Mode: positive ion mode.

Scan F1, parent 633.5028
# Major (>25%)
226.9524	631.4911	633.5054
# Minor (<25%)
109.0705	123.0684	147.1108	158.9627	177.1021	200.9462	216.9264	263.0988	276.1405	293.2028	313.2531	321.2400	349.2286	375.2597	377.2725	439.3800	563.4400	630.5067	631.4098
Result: Ion formula probably C34H69N2O8+. A better scan would help confirm this. Retention time: 9.5 min.

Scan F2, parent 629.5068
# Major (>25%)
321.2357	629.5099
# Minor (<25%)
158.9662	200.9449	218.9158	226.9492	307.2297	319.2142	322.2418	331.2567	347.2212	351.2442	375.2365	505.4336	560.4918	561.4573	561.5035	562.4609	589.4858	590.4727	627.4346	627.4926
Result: Ion formula probably C38H70NaO5+. A better scan would help confirm this. Retention time: 9.5 min.

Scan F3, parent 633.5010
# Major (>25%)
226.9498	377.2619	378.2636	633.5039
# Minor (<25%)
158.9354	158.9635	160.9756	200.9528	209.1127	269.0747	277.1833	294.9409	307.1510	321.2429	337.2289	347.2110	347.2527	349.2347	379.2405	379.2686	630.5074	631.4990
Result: Ion formula probably C34H69N2O8+. A better scan would help confirm this. Retention time: 9.6 min.

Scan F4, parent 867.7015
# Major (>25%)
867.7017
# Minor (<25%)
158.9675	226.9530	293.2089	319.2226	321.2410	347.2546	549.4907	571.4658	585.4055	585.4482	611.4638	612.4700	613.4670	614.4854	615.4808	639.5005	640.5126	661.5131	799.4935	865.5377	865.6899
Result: No annotation. Retention time: 9.7 min.

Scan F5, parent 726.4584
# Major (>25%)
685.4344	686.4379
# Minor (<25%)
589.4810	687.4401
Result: Formula candidates: C42H64NO9+ (92% of fragment height). Retention time: 9.9 min.

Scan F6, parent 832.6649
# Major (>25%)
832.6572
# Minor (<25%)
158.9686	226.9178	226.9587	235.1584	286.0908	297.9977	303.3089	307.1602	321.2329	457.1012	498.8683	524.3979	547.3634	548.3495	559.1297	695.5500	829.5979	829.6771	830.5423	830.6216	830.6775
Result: Ion formula C48H91NNaO8+; adduct and structure open. This ion alone may not settle the call. Retention time: 10.2 min.

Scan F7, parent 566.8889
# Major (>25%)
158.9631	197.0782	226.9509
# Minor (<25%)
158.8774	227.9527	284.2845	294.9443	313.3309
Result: Likely inorganic or metal-containing ion. (p = 0.80). Retention time: 10.2 min.

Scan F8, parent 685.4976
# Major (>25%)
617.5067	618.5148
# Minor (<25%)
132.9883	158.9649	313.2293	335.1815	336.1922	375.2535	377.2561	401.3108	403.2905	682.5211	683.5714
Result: Likely siloxane background ion. A better scan would help confirm this. (p = 0.92). Retention time: 10.3 min.

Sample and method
Source given for the study: animalia
Acquired on: maXis
Preparation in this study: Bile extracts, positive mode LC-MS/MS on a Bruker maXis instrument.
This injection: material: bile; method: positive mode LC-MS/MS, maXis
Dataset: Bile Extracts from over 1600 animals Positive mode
Tags: Bile Acids, Animals, Bile Salts
